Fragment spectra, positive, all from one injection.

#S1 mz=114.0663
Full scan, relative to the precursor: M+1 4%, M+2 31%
114.066 999 precursor
89.106 49
86.072 132 C3H8N3+ (loss of CO)
Identity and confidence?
Ion C4H8N3O+, likely [M+H]+ of C4H7N3O; structure open. A better scan would help confirm this. Eluted at 27.4 min. Collision energy 35.
Candidates, with the chance of each: Creatinine, CN1CC(=O)NC1=N as [M+H]+: 0.39 | Creatine, CN(CC(=O)O)C(=N)N as [M+H-H2O]+: 0.05 | 2-amino-3-methylimidazol-4-ol, Cn1c(O)cnc1N as [M+H]+: 0.03 | something else: 0.53

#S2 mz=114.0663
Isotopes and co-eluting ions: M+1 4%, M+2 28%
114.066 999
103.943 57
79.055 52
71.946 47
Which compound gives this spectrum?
Ion formula probably C4H8N3O+. A better scan would help confirm this. Eluted at 27.8 min. Collision energy 35.

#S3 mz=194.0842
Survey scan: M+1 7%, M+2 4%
194.084 999 precursor
165.031 17
148.112 40
147.080 407
141.021 54
135.044 25
129.069 18
126.931 17
123.011 308 C3H7O3S+ (loss of C4H9N)
119.058 15
87.044 38 C4H7O2+ (loss of C3H9NOS)
72.081 536 C4H10N+ (loss of C3H6O3S)
71.074 34
59.050 18
Best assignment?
Ion C7H16NO3S+, likely [M+H-H2O]+ of C7H17NO4S; structure open. A better scan would help confirm this. Eluted at 27.7 min. Collision energy 35.
Candidates for C7H17NO4S [M+H-H2O]+, with the chance of each: 3-[2-hydroxypropyl(methyl)amino]propane-1-sulfonic acid, CC(O)CN(C)CCCS(=O)(=O)O: 0.32 | something else: 0.68

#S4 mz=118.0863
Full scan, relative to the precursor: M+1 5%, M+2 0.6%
112.816 203
85.441 156
75.156 202
74.061 999 C3H8NO+ (loss of C2H4O)
68.193 153
50.972 153
Best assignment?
Composition C5H12NO2+; not identified further. A better scan would help confirm this. Eluted at 27.4 min. Collision energy 35.

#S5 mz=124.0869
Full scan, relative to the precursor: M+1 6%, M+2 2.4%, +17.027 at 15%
124.087 999 precursor
105.905 20
83.061 28 C4H7N2+ (loss of C2H3N)
Best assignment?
Composition C6H10N3+; not identified further. A better scan would help confirm this. Eluted at 27.7 min. Collision energy 35.

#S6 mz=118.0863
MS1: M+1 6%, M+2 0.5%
102.056 223 C4H8NO2+ (loss of CH4)
96.055 187
74.061 999 C3H8NO+ (loss of C2H4O)
66.200 168
63.866 176
58.103 179
Annotation?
Composition C5H12NO2+; not identified further. Eluted at 27.8 min. Collision energy 35.

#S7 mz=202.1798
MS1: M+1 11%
202.180 999 precursor
104.945 22
102.092 314 C5H12NO+ (loss of C6H12O)
74.064 24
62.061 67 C2H8NO+ (loss of C9H16O)
Best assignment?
Tentatively 4-Hydroxy-1-(2-hydroxyethyl)-2,2,6,6-tetramethylpiperidine, CC1(C)CC(O)CC(C)(C)N1CCO (C11H23NO2, [M+H]+). Eluted at 27.7 min. Collision energy 35.
Candidates for C11H23NO2 [M+H]+, with the chance of each: 4-Hydroxy-1-(2-hydroxyethyl)-2,2,6,6-tetramethylpiperidine, CC1(C)CC(O)CC(C)(C)N1CCO: 0.65 | something else: 0.35

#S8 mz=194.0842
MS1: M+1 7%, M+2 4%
194.084 999 precursor
183.799 17
148.112 33
147.080 450
141.021 58
135.044 32
123.011 308 C3H7O3S+ (loss of C4H9N)
91.055 22 C7H7+ (loss of H9NO3S)
87.045 51 C4H7O2+ (loss of C3H9NOS)
72.081 531 C4H10N+ (loss of C3H6O3S)
71.073 58
67.086 15
Annotation?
Ion C7H16NO3S+, likely [M+H-H2O]+ of C7H17NO4S; structure open. A better scan would help confirm this. Eluted at 27.3 min. Collision energy 35.
Candidates for C7H17NO4S [M+H-H2O]+, with the chance of each: 3-[2-hydroxypropyl(methyl)amino]propane-1-sulfonic acid, CC(O)CN(C)CCCS(=O)(=O)O: 0.32 | something else: 0.68

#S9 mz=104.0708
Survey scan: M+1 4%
104.071 846 precursor
86.061 999 C4H8NO+ (loss of H2O)
58.066 80 C3H8N+ (loss of CH2O2)
57.034 132 C3H5O+ (loss of CH5NO)
Best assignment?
Tentatively 3-aminoisobutanoic acid, CC(CN)C(=O)O (C4H9NO2, [M+H]+). Eluted at 27.5 min. Collision energy 35.
Candidates for C4H9NO2 [M+H]+, with the chance of each: 3-aminoisobutanoic acid, CC(CN)C(=O)O: 0.62 | something else: 0.38

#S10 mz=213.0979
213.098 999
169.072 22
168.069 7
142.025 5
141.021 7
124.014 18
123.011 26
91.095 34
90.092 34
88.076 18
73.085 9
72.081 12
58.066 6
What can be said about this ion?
Composition C7H18NO4S+; not identified further. Likely class: Organic sulfonic acids and derivatives. The selected precursor is its M+1 isotope peak. Eluted at 27.5 min. Collision energy 35.

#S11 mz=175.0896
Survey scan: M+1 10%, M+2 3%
175.090 68 precursor
130.032 999 C5H8NOS+ (loss of C2H7N)
93.909 47
88.022 877 C3H6NS+ (loss of C4H9NO)
67.909 43
Identity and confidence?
Ion C7H15N2OS+, likely [M+H]+ of C7H14N2OS; structure open. Eluted at 27.7 min. Collision energy 35.
Candidates for C7H14N2OS [M+H]+, with the chance of each: N,N-dimethylmorpholine-4-carbothioamide, CN(C)C(=S)N1CCOCC1: 0.11 | something else: 0.89

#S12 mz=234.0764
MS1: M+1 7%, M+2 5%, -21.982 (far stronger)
234.076 285 precursor
217.108 100
193.095 29
173.081 80
163.004 61 C3H8NaO4S+ (loss of C4H9N)
158.087 22
155.070 41
144.993 999 C3H6NaO3S+ (loss of C4H11NO)
129.055 32
112.074 162 C4H11NNaO+ (loss of C3H6O3S)
What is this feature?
Tentatively C[N+](C)(CCO)CCCS(=O)(=O)[O-] (C7H17NO4S, [M+Na]+). Likely class: Organic sulfonic acids and derivatives. Eluted at 27.5 min. Collision energy 35.
Candidates for C7H17NO4S [M+Na]+, with the chance of each: C[N+](C)(CCO)CCCS(=O)(=O)[O-]: 0.59 | something else: 0.41

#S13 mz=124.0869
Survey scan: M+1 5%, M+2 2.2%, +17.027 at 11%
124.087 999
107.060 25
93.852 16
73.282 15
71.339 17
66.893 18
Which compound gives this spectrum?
Composition C6H10N3+; not identified further. A better scan would help confirm this. Eluted at 27.3 min. Collision energy 35.

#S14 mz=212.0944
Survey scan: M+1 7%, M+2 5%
212.095 999 precursor
168.069 32 C5H14NO3S+ (loss of C2H4O)
123.011 52 C3H7O3S+ (loss of C4H11NO)
90.092 71 C4H12NO+ (loss of C3H6O3S)
72.081 19 C4H10N+ (loss of C3H8O4S)
58.066 7 C3H8N+ (loss of C4H10O4S)
What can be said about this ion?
Composition C7H18NO4S+; not identified further. Eluted at 27.4 min. Collision energy 35.
Candidates for C7H17NO4S [M+H]+, with the chance of each: C[N+](C)(CCO)CCCS(=O)(=O)[O-]: 0.30 | something else: 0.70

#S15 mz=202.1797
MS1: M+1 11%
202.180 999 precursor
195.052 22
158.128 23
146.117 28 C7H16NO2+ (loss of C4H8)
137.996 23
123.117 27 C9H15+ (loss of C2H9NO2)
113.005 22
102.092 400 C5H12NO+ (loss of C6H12O)
62.061 55 C2H8NO+ (loss of C9H16O)
50.928 17
Identity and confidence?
Likely 4-Hydroxy-1-(2-hydroxyethyl)-2,2,6,6-tetramethylpiperidine, CC1(C)CC(O)CC(C)(C)N1CCO (C11H23NO2, [M+H]+). Eluted at 27.3 min. Collision energy 35.
Candidates for C11H23NO2 [M+H]+, with the chance of each: 4-Hydroxy-1-(2-hydroxyethyl)-2,2,6,6-tetramethylpiperidine, CC1(C)CC(O)CC(C)(C)N1CCO: 0.77 | 1-(2-hydroxyethyl)-2,2,5,6-tetramethylpiperidin-4-ol, CC1C(O)CC(C)(C)N(CCO)C1C: 0.04 | 1-(2-hydroxyethyl)-2,2,5,5-tetramethylpiperidin-4-ol, CC1(C)CN(CCO)C(C)(C)CC1O: 0.04 | something else: 0.15

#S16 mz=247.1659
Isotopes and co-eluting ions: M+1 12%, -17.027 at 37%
206.140 12
189.114 22
165.114 47 C8H13N4+ (loss of C4H6N2)
148.087 59 C8H10N3+ (loss of C4H9N3)
124.124 18
124.087 999 C6H10N3+ (loss of C6H9N3)
124.053 11
124.046 10
83.061 11
Identity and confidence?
Ion formula probably C12H19N6+. Eluted at 27.7 min. Collision energy 35.

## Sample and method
Sample origin: Mus musculus
MS platform: Thermo Q Exactive Orbitrap
Genotype: wild type dam
Treatment: 13C-glucose infusion of dam for 3 hours
Health: normal pregnancy (euglycemic)
Time: embryonic day 15
Material: fetal brain
Run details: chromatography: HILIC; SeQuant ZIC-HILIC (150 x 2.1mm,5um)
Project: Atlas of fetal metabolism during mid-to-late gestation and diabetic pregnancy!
